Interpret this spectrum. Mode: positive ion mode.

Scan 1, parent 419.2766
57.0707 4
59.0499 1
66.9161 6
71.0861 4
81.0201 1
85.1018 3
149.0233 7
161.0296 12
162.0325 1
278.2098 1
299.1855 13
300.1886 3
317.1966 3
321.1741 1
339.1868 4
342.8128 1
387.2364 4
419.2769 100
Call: Low-mass fragments fit 149.0233 C8H5O3+, 85.1018 C6H13+, 71.0861 C5H11+. No formula scored well. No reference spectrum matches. Observed at 1056 s.

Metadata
Organism or sample type: Vulcanidas insolatus
Acquired on: Q Exactive
Preparation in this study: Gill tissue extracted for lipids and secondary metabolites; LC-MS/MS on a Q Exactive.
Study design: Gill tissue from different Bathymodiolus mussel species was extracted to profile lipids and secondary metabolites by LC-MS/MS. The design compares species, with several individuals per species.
Material: gill tissue
Data set: Bathymodiolus comp
MassIVE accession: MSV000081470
